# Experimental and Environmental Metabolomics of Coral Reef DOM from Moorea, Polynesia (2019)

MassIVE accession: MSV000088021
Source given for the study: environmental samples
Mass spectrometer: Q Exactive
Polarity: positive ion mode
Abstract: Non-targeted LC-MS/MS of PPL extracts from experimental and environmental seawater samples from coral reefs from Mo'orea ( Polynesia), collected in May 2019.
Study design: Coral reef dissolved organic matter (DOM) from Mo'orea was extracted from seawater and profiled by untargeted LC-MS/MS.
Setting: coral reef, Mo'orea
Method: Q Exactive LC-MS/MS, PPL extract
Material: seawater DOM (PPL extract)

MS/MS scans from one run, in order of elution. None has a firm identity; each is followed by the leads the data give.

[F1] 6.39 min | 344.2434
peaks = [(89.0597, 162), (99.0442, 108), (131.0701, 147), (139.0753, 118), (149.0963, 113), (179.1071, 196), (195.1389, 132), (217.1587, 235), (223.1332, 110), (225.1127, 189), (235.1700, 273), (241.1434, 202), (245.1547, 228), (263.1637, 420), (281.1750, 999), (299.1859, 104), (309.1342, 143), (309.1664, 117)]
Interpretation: Neutral losses: C2H7N to 299.1859. Formula candidates: C18H34NO5+ 0.65. Top candidate: [M+H]+ of C18H33NO5. Under C18H34NO5+: peaks explained: 299.1859 C16H27O5+, 281.1750 C16H25O4+, 263.1637 C16H23O3+, 245.1547 C16H21O2+, 241.1434 C13H21O4+, 235.1700 C15H23O2+, 217.1587 C15H21O+, 195.1389 C12H19O2+, 179.1071 C11H15O2+, 149.0963 C10H13O+, 139.0753 C8H11O2+, 131.0701 C6H11O3+, 99.0442 C5H7O2+. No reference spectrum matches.

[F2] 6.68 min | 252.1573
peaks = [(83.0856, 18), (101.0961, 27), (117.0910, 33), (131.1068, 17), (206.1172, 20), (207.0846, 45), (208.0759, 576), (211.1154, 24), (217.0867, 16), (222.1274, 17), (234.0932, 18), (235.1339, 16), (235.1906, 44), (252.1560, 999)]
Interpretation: Ion formula probably C12H23NNaO3+. Another ion of the same compound would help confirm this.

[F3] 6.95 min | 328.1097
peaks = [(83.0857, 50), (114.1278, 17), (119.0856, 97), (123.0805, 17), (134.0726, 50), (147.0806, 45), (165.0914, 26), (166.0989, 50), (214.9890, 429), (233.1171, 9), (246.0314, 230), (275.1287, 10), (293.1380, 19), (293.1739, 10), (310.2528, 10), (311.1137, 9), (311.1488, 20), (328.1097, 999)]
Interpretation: Formula candidates: C18H19NO3P+ 0.65; C19H19ClNO2+ 0.13. Top candidate: [M+H]+ of C18H18NO3P. Under C18H19NO3P+: assigned ions: 246.0314 C12H9NO3P+, 119.0856 C9H11+, 83.0857 C6H11+. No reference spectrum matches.

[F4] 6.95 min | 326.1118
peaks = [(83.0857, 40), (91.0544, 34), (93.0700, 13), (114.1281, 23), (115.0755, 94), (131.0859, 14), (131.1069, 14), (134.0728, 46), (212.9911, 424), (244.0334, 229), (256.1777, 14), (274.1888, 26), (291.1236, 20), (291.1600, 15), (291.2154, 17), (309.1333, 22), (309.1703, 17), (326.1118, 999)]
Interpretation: Fragments with one fitting formula: 115.0755 C6H11O2+, 114.1281 C7H16N+, 91.0544 C7H7+, 83.0857 C6H11+. Formula candidates: C16H25BrNO+ 0.13; C15H15F3N3O2+ 0.10. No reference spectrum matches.

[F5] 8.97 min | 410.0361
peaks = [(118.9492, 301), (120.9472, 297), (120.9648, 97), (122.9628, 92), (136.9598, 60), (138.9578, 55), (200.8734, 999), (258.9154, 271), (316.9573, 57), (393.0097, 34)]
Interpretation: Reads as inorganic or metal-containing ion. Confidence 0.80.

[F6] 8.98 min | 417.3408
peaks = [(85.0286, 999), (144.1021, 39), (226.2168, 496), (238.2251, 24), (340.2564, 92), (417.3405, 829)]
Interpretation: A weak lead: CAR 16:0;O, C23H45NO5, [M+H]+. The selected precursor is its M+1 isotope peak. Confidence 0.62.

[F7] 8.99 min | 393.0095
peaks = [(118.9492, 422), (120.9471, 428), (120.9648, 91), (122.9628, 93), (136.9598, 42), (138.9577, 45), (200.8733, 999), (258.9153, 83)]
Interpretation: Reads as inorganic or metal-containing ion. Confidence 0.65.

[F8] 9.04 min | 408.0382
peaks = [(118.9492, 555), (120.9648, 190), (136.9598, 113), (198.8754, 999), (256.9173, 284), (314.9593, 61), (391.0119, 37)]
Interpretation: Reads as inorganic or metal-containing ion. Confidence 0.65.

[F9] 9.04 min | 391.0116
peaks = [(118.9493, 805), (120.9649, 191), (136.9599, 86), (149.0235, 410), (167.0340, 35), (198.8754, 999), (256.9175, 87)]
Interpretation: Reads as inorganic or metal-containing ion. Confidence 0.65.

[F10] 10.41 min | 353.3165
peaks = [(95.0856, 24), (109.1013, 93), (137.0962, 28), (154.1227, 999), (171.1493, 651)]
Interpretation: Likely formula C21H40N2O2 ([M+H]+, ion C21H41N2O2+). Confidence 0.89.
Peak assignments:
- 109.1013 = C8H13+
- 154.1227 = C9H16NO+
- 171.1493 = C9H19N2O+

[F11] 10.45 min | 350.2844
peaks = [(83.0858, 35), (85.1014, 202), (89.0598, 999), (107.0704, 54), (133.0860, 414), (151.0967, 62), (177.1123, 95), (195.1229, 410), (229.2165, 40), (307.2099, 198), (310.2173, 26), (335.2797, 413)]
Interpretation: Fragments with one fitting formula: 107.0704 C4H11O3+, 89.0598 C4H9O2+, 85.1014 C6H13+. Possible markers: 89.0598 (polyethylene glycol unit). No formula scored well. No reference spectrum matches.

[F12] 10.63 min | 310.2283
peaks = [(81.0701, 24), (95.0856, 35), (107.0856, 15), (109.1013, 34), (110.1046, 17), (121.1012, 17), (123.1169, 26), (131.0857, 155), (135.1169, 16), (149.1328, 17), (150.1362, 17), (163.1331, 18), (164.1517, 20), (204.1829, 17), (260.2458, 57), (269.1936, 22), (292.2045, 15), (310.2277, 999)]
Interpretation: Fragments with one fitting formula: 149.1328 C11H17+, 135.1169 C10H15+, 131.0857 C10H11+, 123.1169 C9H15+, 121.1012 C9H13+, 109.1013 C8H13+, 107.0856 C8H11+, 95.0856 C7H11+, 81.0701 C6H9+. No formula scored well. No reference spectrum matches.

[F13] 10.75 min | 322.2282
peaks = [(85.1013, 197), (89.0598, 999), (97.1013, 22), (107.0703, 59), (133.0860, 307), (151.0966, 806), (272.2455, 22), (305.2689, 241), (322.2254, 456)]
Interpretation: Fragments with one fitting formula: 107.0703 C4H11O3+, 89.0598 C4H9O2+, 85.1013 C6H13+. Possible markers: 89.0598 (polyethylene glycol unit). No formula scored well. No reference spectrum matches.
